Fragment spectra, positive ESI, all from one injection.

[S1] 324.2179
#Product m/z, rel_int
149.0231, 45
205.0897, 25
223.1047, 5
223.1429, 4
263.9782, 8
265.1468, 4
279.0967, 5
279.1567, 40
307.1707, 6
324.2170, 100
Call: Tentative composition C18H30NO4+. This scan alone may not settle the call. Eluted at 497 s.

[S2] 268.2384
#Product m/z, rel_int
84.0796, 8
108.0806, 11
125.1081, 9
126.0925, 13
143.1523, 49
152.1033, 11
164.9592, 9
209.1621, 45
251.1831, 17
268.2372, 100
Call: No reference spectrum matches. Formula: undetermined. Small ions: 125.1081 C7H13N2+, 108.0806 C7H10N+. Eluted at 518 s.

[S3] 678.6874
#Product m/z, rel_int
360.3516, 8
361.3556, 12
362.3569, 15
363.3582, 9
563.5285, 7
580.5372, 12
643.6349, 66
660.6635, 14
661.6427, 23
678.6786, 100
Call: Likely inorganic or metal-containing ion. This scan alone may not settle the call. Eluted at 548 s.

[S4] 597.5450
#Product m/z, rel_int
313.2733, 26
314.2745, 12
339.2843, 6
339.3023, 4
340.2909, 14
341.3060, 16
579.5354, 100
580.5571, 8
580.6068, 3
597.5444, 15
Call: Tentative composition C37H73O5+. Eluted at 503 s.
Assigned peaks: 313.2733 C19H37O3+; 341.3060 C21H41O3+; 579.5354 C37H71O4+ (loss of H2O); 597.5444 C37H73O5+ (precursor)

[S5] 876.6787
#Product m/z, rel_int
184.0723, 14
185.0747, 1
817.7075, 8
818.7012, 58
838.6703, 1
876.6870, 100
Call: Tentative composition C52H95NO7P+. This ion alone may not settle the call. Eluted at 486 s.

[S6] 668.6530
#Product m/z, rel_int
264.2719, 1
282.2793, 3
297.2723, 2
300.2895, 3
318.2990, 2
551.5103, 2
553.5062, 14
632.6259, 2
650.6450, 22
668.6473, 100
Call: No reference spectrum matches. Ranked ion formulas (unconfirmed): C42H86NO4+ (46% of fragment height). Top candidate: [M+H]+ of C42H85NO4. Under C42H86NO4+: assigned ions: 650.6450 C42H84NO3+, 318.2990 C18H40NO3+, 300.2895 C18H38NO2+, 282.2793 C18H36NO+. Mass differences fit H2O to 650.6450. Eluted at 521 s.

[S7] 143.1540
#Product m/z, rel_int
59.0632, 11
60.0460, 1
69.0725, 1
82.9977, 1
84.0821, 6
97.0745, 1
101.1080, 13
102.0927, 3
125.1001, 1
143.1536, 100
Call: Tentative composition C8H19N2+. This ion alone may not settle the call. Eluted at 515 s.

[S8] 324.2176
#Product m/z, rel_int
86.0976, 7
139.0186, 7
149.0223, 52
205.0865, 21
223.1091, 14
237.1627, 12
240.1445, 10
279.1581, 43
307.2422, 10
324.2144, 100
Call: Tentative composition C18H30NO4+. This scan alone may not settle the call. Eluted at 520 s.
Assigned peaks: 149.0223 C8H5O3+ (loss of C10H25NO); 279.1581 C16H23O4+ (loss of C2H7N); 324.2144 C18H30NO4+ (precursor)

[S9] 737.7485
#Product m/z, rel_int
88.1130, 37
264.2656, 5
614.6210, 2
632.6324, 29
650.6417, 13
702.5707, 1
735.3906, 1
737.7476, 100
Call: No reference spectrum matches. Ranked ion formulas (unconfirmed): C47H97N2O3+ (45% of fragment height). Small ions: 88.1130 C5H14N+. Eluted at 532 s.

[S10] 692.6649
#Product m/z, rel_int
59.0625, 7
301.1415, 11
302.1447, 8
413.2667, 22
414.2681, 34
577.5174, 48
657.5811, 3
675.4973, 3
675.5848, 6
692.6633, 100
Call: Tentative composition C43H86N3O3+. This ion alone may not settle the call. Eluted at 497 s.

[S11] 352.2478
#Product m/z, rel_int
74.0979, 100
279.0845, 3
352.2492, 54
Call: Ion formula C20H34NO4+; adduct and structure open. This scan alone may not settle the call. Eluted at 515 s.

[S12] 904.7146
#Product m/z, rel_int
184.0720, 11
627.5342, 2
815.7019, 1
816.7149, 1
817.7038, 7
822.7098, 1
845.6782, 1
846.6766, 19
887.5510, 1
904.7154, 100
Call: Likely the lipid PC O-46:6 (C54H98NO7P, [M+H]+). Eluted at 486 s.
Assigned peaks: 184.0720 C5H15NO4P+; 627.5342 C41H71O4+; 815.7019 C52H96O4P+ (loss of C2H3NO3); 822.7098 C50H97NO5P+ (loss of C4H2O2); 845.6782 C52H94O6P+ (loss of C2H5NO); 846.6766 C51H93NO6P+ (loss of C3H6O); 904.7154 C54H99NO7P+ (precursor)

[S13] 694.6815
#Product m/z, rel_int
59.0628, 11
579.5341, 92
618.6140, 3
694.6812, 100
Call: Likely inorganic or metal-containing ion. Eluted at 521 s.

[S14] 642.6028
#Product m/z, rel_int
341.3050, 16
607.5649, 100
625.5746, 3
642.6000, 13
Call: Tentative composition C39H80NO5+. Eluted at 531 s.
Assigned peaks: 341.3050 C21H41O3+; 607.5649 C39H75O4+ (loss of H2O + NH3); 642.6000 C39H80NO5+ (precursor)

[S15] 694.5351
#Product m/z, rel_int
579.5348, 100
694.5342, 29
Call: Tentative composition C37H77NO8P+. This scan alone may not settle the call. Eluted at 501 s.

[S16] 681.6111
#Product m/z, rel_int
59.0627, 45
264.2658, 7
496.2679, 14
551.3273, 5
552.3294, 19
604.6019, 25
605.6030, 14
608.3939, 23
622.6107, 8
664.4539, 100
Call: Tentative composition C41H81N2O5+. This ion alone may not settle the call. Eluted at 508 s.

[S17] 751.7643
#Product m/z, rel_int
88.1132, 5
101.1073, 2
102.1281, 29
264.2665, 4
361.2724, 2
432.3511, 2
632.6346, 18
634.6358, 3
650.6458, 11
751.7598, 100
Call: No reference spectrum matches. Ranked ion formulas (unconfirmed): C48H99N2O3+ (41% of fragment height). Small ions: 102.1281 C6H16N+, 101.1073 C5H13N2+. Eluted at 535 s.

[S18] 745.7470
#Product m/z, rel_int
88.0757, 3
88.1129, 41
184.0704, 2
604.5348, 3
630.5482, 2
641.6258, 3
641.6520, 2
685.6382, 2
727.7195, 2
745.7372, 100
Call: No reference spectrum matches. Formula: undetermined. Small ions: 88.1129 C5H14N+, 88.0757 C4H10NO+. Eluted at 554 s.

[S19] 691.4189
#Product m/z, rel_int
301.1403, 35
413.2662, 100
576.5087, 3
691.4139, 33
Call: Tentative composition C40H60NaO8+. Eluted at 516 s.
Assigned peaks: 301.1403 C16H22NaO4+; 691.4139 C40H60NaO8+ (precursor)

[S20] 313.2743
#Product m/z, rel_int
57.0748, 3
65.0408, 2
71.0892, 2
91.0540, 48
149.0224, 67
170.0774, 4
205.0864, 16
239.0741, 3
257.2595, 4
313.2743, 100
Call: Tentative composition C19H37O3+. This scan alone may not settle the call. Eluted at 502 s.

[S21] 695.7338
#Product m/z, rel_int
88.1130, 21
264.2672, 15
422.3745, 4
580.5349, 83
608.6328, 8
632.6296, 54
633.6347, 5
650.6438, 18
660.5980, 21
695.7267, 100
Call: Likely inorganic or metal-containing ion. Eluted at 533 s.

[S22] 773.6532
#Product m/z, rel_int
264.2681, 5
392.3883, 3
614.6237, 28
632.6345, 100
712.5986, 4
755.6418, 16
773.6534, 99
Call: A weak lead: PE-Cer 42:1;O2, C44H89N2O6P, [M+H]+. Eluted at 494 s.
Assigned peaks: 264.2681 C18H34N+; 614.6237 C42H80NO+ (loss of C2H10NO5P); 632.6345 C42H82NO2+ (loss of C2H8NO4P); 712.5986 C42H83NO5P+ (loss of C2H7NO); 755.6418 C44H88N2O5P+ (loss of H2O); 773.6534 C44H90N2O6P+ (precursor)

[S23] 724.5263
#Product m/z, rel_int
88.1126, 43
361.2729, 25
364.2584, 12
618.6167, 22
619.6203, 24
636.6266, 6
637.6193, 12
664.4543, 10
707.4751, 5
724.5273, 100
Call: Tentative composition C41H75NO7P+. Eluted at 519 s.

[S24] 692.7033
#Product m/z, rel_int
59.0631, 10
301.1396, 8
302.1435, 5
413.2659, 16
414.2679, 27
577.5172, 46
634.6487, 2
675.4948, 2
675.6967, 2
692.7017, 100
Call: Tentative composition C44H90N3O2+. This ion alone may not settle the call. Eluted at 535 s.

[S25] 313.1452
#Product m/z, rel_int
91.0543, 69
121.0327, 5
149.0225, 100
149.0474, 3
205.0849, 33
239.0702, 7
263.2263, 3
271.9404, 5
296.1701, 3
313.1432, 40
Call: [M+H]+ of C19H20O4; probably Benzyl butyl phthalate, CCCCOC(=O)c1ccccc1C(=O)OCc1ccccc1 or a near isomer. Class: Benzene and substituted derivatives. Eluted at 520 s.
Assigned peaks: 91.0543 C7H7+; 149.0225 C8H5O3+ (loss of C11H16O); 205.0849 C12H13O3+ (loss of C7H8O); 239.0702 C15H11O3+ (loss of C4H10O); 313.1432 C19H21O4+ (precursor)
Chance of each structure for C19H20O4 [M+H]+: Benzyl butyl phthalate, CCCCOC(=O)c1ccccc1C(=O)OCc1ccccc1: 45%; other: 55%

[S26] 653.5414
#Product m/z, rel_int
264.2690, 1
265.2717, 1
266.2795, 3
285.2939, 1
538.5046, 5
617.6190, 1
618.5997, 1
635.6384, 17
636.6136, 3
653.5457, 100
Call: Likely inorganic or metal-containing ion. Eluted at 506 s.

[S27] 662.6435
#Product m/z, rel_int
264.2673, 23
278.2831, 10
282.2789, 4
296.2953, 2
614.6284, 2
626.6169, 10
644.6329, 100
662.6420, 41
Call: A weak lead: Cer 43:2;O2, C43H83NO3, [M+H]+. Eluted at 521 s.
Assigned peaks: 264.2673 C18H34N+; 278.2831 C19H36N+; 644.6329 C43H82NO2+ (loss of H2O); 662.6420 C43H84NO3+ (precursor)

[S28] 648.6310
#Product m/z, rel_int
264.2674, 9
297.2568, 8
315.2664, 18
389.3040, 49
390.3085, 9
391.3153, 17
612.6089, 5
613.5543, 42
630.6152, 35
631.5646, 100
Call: Ion formula C42H82NO3+; adduct and structure open. Some main peaks are unassigned, so the spectrum may be mixed. Eluted at 500 s.

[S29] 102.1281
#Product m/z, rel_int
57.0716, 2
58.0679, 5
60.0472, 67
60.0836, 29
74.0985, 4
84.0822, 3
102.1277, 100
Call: Tentative composition C6H16N+. Eluted at 500 s.

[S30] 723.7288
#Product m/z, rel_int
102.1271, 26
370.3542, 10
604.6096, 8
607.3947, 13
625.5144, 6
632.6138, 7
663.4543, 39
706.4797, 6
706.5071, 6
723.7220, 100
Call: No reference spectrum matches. Formula: undetermined. Small ions: 102.1271 C6H16N+. Eluted at 509 s.

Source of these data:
Organism: Mus musculus
Study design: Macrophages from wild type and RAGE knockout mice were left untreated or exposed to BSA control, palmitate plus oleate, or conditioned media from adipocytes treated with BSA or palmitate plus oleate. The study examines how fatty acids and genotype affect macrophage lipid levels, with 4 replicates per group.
Run details: method: QTOF positive mode; genotype: wild type; material: macrophages
Project: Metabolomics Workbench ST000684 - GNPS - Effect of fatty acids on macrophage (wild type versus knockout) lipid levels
